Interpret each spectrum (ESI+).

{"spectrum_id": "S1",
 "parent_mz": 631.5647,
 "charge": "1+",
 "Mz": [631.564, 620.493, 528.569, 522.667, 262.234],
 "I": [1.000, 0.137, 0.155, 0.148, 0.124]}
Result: Tentative composition C39H76NaO4+. Another ion of the same compound would help confirm this.

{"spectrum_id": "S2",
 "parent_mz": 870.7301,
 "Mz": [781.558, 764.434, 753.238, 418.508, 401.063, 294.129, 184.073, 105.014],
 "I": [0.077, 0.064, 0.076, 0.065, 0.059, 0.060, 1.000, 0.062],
 "assignment": ["", "", "", "", "", "", "C5H15NO4P+", ""]}
Result: Tentative composition C51H101NO7P+. Estimated probability 0.83.

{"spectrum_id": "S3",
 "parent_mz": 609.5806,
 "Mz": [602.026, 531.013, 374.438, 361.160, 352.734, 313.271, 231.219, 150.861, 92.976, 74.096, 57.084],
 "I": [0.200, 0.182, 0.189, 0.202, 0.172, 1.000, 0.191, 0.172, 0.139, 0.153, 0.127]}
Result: Tentative composition C39H77O4+. Some main peaks are unassigned, so the spectrum may be mixed.

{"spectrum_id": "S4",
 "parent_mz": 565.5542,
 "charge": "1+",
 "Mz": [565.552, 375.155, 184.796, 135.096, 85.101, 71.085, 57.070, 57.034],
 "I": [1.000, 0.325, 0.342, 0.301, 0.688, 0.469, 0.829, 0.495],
 "assignment": ["C37H73O3+ (precursor)", "", "", "", "C6H13+", "C5H11+", "C4H9+", "C3H5O+"]}
Result: Tentative composition C37H73O3+. Another ion of the same compound would help confirm this. Estimated probability 0.84.

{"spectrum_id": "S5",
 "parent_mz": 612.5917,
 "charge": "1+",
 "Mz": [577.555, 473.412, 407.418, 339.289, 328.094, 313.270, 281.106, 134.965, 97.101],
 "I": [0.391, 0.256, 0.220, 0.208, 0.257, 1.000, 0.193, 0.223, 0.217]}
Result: Composition C38H78NO4+; not identified further. Some main peaks are unassigned, so the spectrum may be mixed.

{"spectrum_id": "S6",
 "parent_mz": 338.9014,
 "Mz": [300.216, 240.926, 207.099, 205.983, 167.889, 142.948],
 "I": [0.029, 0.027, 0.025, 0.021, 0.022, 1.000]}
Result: Reads as inorganic or metal-containing ion. Estimated probability 0.65.

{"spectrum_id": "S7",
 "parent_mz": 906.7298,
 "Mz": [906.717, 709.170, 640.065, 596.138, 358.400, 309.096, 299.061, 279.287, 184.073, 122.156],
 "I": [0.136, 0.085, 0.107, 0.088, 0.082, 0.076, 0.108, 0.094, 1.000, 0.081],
 "assignment": ["", "", "", "", "", "", "", "", "C5H15NO4P+", ""]}
Result: Probably PC O-46:5, C54H100NO7P, as [M+H]+. Estimated probability 0.80.

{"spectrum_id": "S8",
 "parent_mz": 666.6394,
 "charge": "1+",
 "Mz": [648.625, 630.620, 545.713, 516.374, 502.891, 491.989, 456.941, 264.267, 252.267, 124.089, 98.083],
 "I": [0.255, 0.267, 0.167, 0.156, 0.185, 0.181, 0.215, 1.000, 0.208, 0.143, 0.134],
 "assignment": ["C42H82NO3+ (loss of H2O)", "", "", "", "", "", "", "C18H34N+", "C17H34N+", "", ""]}
Result: A weak lead: Cer 42:1;O3, C42H83NO4, [M+H]+. Estimated probability 0.51.

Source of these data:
Sample origin: Homo sapiens
Mass spectrometer: Thermo Q Exactive Orbitrap
Study design: Lipidomics of CWR22res prostate cancer cells comparing empty-vector control with THEM6 overexpression. Part of a study of how THEM6 shapes lipid remodelling, especially ether lipids, in castration-resistant prostate cancer. Each line was run in three biological replicates with three injection sets.
This injection: strain: CWR22res; genotype: THEM6 overexpression; extract: butanol-methanol 1:1; material: prostate cancer cells; chromatography: Reversed phase; Acquity CSH C18 (100 x 2.1mm, 1.7um)
Data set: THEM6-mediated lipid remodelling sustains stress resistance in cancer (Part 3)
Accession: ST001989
